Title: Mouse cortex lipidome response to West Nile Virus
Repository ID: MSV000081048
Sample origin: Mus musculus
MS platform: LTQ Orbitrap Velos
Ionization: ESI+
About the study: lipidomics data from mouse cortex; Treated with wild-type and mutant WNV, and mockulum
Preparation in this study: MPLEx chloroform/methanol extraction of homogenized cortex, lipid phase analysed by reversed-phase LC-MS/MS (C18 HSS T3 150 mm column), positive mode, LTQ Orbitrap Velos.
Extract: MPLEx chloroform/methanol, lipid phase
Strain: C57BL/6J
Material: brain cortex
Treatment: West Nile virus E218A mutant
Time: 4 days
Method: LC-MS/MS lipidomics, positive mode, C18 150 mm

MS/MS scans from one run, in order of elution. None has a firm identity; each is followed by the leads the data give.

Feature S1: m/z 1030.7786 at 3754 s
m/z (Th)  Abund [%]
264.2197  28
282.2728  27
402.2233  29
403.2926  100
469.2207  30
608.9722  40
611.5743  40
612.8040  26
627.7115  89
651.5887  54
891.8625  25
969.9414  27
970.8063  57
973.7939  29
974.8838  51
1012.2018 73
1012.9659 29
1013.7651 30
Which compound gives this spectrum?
Ion formula probably C61H109NO9P+. A better scan would help confirm this.

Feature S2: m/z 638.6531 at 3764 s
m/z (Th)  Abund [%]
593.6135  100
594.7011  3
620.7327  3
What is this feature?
Reads as inorganic or metal-containing ion.

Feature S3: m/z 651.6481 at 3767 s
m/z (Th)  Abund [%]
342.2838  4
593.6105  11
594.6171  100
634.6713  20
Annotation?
Reads as inorganic or metal-containing ion.

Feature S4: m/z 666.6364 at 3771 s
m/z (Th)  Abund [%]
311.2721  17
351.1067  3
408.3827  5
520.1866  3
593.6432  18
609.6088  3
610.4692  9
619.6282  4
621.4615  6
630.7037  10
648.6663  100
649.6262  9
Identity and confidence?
Ion formula probably C42H84NO4+. Much of the strong signal is not assigned to this ion.

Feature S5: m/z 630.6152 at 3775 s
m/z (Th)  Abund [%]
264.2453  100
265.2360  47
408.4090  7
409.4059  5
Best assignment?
Tentatively the lipid Cer 42:2;O2 (C42H81NO3, [M+H-H2O]+). A better scan would help confirm this.

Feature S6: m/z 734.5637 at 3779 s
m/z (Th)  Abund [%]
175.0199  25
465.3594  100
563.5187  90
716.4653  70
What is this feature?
Ion formula probably C40H81NO8P+. A better scan would help confirm this.

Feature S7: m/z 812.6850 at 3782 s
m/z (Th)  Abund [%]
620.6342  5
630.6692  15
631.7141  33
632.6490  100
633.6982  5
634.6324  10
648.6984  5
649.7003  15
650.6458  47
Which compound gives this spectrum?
Ion formula probably C48H92NO8+. What was isolated is the M+2 isotope of that ion.

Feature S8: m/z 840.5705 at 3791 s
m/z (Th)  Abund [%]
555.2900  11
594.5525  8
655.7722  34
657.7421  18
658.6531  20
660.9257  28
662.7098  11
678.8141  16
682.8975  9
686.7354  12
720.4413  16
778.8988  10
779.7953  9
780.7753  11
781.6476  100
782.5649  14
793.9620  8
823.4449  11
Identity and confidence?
Ion formula probably C46H83NO10P+.

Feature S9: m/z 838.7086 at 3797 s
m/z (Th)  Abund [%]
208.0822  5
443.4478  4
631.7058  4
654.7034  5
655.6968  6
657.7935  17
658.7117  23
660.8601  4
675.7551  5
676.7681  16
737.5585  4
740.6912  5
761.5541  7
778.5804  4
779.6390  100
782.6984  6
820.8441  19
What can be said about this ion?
Ion formula C50H96NO8+; adduct and structure open. A better scan would help confirm this.
Assigned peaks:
- 779.6390 = C47H87O8+ (C3H9N lost)
- 740.6912 = C49H90NO3+ (CH6O5 lost)
- 208.0822 = C7H14NO6+

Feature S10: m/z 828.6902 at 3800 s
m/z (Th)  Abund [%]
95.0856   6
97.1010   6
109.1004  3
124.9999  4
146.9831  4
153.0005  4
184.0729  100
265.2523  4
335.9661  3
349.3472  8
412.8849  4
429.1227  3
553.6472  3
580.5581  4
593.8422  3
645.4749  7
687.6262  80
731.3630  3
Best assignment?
Low-mass fragments fit 97.1010 C7H13+, 95.0856 C7H11+.

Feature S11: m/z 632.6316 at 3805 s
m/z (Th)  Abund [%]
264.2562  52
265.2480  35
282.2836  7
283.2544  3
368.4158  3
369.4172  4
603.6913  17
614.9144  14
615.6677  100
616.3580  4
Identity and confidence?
Reads as inorganic or metal-containing ion.

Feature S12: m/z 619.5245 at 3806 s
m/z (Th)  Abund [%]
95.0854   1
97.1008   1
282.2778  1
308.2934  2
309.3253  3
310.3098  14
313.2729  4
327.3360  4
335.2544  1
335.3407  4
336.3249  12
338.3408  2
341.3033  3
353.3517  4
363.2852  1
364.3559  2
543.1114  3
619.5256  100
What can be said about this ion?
Ion formula probably C37H72NaO5+. The call may need more than this one scan.

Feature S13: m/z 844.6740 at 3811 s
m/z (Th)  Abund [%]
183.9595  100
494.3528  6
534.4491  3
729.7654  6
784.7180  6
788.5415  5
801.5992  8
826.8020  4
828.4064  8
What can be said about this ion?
Ion formula probably C48H95NO8P+. A better scan would help confirm this.

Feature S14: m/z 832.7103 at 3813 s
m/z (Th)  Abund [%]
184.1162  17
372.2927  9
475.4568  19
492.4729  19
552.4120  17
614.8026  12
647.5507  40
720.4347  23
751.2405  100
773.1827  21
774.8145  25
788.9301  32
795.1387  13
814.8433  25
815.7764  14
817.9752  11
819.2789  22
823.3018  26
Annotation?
Ion formula probably C48H96NO9+. What was isolated is the M+2 isotope of that ion.

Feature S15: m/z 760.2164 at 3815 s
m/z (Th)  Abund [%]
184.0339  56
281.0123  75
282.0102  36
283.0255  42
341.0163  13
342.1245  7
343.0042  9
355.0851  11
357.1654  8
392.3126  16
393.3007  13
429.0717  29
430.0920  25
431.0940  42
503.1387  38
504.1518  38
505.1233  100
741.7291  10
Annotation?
Reads as siloxane background ion. A better scan would help confirm this.

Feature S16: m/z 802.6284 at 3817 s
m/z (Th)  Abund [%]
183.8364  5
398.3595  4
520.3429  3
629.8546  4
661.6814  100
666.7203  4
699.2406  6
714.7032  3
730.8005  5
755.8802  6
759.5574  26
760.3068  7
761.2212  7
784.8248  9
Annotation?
Ion formula probably C45H89NO8P+. A better scan would help confirm this.

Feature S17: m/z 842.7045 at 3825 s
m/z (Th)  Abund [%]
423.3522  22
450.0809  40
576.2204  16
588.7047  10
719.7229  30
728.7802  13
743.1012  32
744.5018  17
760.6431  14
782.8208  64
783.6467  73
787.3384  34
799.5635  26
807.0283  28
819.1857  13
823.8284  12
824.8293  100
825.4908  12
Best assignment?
Ion formula probably C49H96NO9+. Another ion of the same compound would help confirm this.

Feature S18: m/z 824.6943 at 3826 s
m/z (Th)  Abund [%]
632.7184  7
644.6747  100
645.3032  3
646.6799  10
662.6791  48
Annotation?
Ion formula C49H94NO8+; adduct and structure open. A better scan would help confirm this.

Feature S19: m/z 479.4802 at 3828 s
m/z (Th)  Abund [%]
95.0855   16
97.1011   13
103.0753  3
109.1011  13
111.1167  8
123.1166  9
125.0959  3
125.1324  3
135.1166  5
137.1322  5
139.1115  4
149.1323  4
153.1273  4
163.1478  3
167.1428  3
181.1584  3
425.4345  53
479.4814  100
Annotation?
Ion formula probably C32H63O2+.
Assigned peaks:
- 479.4814 = C32H63O2+ precursor
- 425.4345 = C28H57O2+ (C4H6 lost)
- 181.1584 = C12H21O+
- 167.1428 = C11H19O+
- 163.1478 = C12H19+
- 153.1273 = C10H17O+
- 149.1323 = C11H17+
- 139.1115 = C9H15O+
- 137.1322 = C10H17+
- 135.1166 = C10H15+
- 125.1324 = C9H17+
- 125.0959 = C8H13O+
- 123.1166 = C9H15+
- 111.1167 = C8H15+
- 109.1011 = C8H13+
- 103.0753 = C5H11O2+
- 97.1011 = C7H13+
- 95.0855 = C7H11+

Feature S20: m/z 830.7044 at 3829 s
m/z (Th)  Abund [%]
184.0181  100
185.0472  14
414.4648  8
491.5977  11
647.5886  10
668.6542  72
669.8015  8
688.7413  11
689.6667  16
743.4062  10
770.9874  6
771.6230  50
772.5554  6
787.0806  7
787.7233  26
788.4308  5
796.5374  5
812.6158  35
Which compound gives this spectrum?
Ion formula probably C48H96NO9+.

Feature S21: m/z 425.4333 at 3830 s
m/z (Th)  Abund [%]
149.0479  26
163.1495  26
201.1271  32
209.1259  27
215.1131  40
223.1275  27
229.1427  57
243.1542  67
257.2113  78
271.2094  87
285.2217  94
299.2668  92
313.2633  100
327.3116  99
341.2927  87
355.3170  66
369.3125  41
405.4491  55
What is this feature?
Ion formula probably C28H57O2+. Much of the strong signal is not assigned to this ion.

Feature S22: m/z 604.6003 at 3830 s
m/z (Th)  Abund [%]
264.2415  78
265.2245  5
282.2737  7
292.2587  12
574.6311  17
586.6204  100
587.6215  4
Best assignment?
Ion formula probably C40H78NO2+. A better scan would help confirm this. Much of the strong signal is not assigned to this ion.

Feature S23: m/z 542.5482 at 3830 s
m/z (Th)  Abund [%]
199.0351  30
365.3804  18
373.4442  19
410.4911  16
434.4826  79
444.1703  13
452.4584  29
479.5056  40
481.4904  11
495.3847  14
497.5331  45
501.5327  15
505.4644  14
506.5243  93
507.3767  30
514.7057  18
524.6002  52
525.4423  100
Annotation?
Ion formula probably C34H72NO3+. A better scan would help confirm this.

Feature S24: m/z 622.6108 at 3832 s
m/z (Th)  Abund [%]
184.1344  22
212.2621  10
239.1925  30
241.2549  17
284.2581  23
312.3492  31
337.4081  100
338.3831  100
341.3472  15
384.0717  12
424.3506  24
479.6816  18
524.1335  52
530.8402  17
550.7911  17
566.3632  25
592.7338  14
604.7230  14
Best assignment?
Ion formula probably C40H80NO3+. A better scan would help confirm this. Much of the strong signal is not assigned to this ion.

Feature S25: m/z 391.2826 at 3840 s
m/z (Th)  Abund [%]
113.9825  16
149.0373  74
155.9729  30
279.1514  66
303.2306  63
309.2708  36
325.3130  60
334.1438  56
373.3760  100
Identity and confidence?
Ion formula probably C24H39O4+. A better scan would help confirm this.
